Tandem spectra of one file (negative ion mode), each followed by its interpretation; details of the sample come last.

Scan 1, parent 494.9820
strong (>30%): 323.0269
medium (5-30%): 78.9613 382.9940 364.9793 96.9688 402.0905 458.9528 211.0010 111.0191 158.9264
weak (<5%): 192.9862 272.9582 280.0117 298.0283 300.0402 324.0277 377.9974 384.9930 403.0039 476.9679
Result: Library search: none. Ranked ion formulas (unconfirmed): C20H10Cl2FN2O8- (score 0.17, explains 86%). Low-mass fragments fit 111.0191 C4H3N2O2-. The spectrum may be mixed. Eluted at 459 s.

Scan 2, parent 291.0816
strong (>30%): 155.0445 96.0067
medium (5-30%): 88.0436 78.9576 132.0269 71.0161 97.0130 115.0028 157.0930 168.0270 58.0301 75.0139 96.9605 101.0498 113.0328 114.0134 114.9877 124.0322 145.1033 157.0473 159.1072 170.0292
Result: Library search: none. No formula scored well. Low-mass fragments fit 115.0028 C4H3O4-, 58.0301 C2H4NO-. Eluted at 459 s.

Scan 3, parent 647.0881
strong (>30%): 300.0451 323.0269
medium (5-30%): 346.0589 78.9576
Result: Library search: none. Ranked ion formulas (unconfirmed): C21H28O21P- (score 0.31, explains 100%). Eluted at 459 s.

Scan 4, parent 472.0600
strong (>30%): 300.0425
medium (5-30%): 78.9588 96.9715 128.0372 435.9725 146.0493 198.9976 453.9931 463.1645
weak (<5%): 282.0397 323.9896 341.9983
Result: Reads as metal adduct ion. Confidence 0.53. Eluted at 460 s.

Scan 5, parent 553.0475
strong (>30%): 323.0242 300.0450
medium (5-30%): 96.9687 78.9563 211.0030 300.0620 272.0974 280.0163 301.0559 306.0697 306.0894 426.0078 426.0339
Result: Ion formula probably C14H23N2O17P2-. This ion alone may not settle the call. Confidence 0.77. Eluted at 460 s.
Annotated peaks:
  96.9687: H2O4P-
  306.0697: C7H16NO12-
  426.0339: C13H18NO11P2- (CH5NO6 lost)

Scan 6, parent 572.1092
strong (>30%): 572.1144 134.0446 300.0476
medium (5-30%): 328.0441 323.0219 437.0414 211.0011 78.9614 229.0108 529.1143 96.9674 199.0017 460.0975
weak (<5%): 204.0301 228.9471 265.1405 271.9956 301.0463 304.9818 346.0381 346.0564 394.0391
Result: Ion C19H23N7O12P-, likely [M-H]- of C19H24N7O12P; structure open. This scan alone may not settle the call. Confidence 0.75. Eluted at 463 s.
Chance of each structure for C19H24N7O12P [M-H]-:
  Nc1ncnc2c1ncn2C1OC(CO)C(OP(=O)(O)OCC2OC(n3ccc(=O)[nH]c3=O)C(O)C2O)C1O, p=0.15
  Uridylyladenosine, Nc1ncnc2c1ncn2C1OC(COP(=O)(O)OC2C(CO)OC(n3ccc(=O)[nH]c3=O)C2O)C(O)C1O, p=0.09
  Nc1ncnc2c1ncn2C1OC(CO)C(O)C1OP(=O)(O)OCC1OC(n2ccc(=O)[nH]c2=O)C(O)C1O, p=0.08
  Nc1ncnc2c1ncn2C1OC(COP(=O)(O)OC2C(O)C(CO)OC2n2ccc(O)nc2=O)C(O)C1O, p=0.05
  Nc1ncnc2c1ncn2C1OC(COCC2OC(n3ccc(=O)[nH]c3=O)C(O)C2O)C(O)C1OP(=O)(O)O, p=0.03
  something else, p=0.60

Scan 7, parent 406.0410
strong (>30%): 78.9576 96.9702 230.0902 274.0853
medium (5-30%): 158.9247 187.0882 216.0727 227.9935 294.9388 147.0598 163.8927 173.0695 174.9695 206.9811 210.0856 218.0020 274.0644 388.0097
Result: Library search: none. Ranked ion formulas (unconfirmed): C15H18Cl2N3O4S- (score 0.12, explains 93%). Eluted at 467 s.

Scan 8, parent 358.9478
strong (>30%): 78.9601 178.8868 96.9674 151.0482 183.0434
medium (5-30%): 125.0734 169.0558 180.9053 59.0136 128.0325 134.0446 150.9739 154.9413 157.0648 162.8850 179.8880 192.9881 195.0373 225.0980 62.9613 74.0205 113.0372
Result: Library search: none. No formula scored well. Low-mass fragments fit 125.0734 C6H9N2O-, 59.0136 C2H3O2-. The spectrum may be mixed. Eluted at 469 s.

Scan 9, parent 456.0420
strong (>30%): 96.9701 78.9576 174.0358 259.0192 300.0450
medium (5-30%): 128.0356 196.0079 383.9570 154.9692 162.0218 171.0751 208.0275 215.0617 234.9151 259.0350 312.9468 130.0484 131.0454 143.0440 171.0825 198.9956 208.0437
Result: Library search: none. No formula scored well. Eluted at 469 s.

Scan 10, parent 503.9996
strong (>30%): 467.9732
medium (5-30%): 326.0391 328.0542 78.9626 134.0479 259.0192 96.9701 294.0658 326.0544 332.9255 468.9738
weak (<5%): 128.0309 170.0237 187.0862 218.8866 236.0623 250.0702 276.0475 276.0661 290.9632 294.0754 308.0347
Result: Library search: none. Ranked ion formulas (unconfirmed): C18H13Cl2FN3O9- (score 0.18, explains 88%). Eluted at 471 s.

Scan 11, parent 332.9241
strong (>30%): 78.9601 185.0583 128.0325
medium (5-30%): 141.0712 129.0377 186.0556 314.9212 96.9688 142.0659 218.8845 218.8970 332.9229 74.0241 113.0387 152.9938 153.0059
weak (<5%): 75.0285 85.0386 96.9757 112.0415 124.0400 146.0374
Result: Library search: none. No formula scored well. Low-mass fragments fit 74.0241 C2H4NO2-. Eluted at 473 s.

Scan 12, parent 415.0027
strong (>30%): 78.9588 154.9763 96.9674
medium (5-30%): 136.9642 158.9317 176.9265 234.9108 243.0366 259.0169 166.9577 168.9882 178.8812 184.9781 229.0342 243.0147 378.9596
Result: Reads as inorganic or metal-containing ion. Confidence 0.80. Eluted at 473 s.

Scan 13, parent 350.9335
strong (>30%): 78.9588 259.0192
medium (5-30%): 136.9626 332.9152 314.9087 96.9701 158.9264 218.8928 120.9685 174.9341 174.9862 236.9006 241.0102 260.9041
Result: Reads as inorganic or metal-containing ion. Confidence 0.65. Eluted at 474 s.

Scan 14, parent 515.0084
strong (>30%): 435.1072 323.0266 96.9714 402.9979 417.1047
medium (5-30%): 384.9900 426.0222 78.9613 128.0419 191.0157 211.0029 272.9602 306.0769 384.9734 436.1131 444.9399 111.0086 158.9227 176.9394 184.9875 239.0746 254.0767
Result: Ion formula probably C14H17N2O15P2-. This ion alone may not settle the call. Confidence 0.84. Eluted at 476 s.
Annotated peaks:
  111.0086: C5H3O3-
  184.9875: C2H7N2O4P2-
  306.0769: C11H17NO7P-
  402.9979: C9H13N2O12P2- (C5H4O3 lost)

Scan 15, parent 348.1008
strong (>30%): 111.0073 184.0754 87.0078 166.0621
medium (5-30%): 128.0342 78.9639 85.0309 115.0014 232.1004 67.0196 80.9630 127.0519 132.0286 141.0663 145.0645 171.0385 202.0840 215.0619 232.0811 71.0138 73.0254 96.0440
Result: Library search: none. Ranked ion formulas (unconfirmed): C16H18N3O4S- (score 0.12, explains 87%). Low-mass fragments fit 87.0078 C3H3O3-, 85.0309 C4H5O2-, 71.0138 C3H3O2-. Eluted at 476 s.

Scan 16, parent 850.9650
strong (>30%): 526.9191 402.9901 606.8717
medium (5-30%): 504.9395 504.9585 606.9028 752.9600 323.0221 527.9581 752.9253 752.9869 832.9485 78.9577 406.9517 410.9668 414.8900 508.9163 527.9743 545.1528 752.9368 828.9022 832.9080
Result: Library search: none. No formula scored well. Precursor loses H2O to 832.9485, H3PO4 to 752.9869. Eluted at 477 s.

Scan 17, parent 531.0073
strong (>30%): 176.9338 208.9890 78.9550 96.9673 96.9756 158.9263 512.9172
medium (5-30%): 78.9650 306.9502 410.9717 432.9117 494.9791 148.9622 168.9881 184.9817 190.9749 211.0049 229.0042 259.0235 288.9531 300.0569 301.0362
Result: Reads as inorganic or metal-containing ion. Confidence 0.65. Eluted at 479 s.

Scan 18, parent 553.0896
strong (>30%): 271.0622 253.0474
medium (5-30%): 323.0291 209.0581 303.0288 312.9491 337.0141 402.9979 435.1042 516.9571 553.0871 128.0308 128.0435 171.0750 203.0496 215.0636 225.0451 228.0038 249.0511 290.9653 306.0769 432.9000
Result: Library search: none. Ranked ion formulas (unconfirmed): C21H21N4O12S- (score 0.09, explains 91%). Eluted at 480 s.

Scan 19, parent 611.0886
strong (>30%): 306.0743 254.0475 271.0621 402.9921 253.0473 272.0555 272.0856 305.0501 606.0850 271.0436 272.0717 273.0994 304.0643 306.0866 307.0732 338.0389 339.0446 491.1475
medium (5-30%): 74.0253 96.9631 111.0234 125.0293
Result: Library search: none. Ranked ion formulas (unconfirmed): C17H29N2O18P2- (score 0.09, explains 88%). Low-mass fragments fit 74.0253 C2H4NO2-. Eluted at 481 s.

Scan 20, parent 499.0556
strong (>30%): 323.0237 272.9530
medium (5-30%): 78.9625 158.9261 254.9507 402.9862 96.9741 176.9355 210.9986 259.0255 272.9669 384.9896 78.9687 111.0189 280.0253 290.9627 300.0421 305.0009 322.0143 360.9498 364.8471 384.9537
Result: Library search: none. No formula scored well. Precursor loses C6H8O6 to 323.0237. Low-mass fragments fit 111.0189 C4H3N2O2-. Eluted at 482 s.

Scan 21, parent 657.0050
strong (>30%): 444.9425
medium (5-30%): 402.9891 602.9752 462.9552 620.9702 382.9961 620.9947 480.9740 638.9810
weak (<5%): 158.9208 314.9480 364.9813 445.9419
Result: Reads as inorganic or metal-containing ion. Confidence 0.65. Eluted at 482 s.

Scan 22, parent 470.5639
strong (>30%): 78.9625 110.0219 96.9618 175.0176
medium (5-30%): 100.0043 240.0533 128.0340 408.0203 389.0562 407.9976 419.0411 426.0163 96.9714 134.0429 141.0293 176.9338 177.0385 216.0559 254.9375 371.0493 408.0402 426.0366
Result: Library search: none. No formula scored well. Low-mass fragments fit 141.0293 C5H5N2O3-, 100.0043 C3H2NO3-. The spectrum may be mixed. Eluted at 484 s.

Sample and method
Organism: Homo sapiens
Instrument: ABI Sciex 6600 TripleTOF
Material: Cultured cells
Genotype: wild type
Strain: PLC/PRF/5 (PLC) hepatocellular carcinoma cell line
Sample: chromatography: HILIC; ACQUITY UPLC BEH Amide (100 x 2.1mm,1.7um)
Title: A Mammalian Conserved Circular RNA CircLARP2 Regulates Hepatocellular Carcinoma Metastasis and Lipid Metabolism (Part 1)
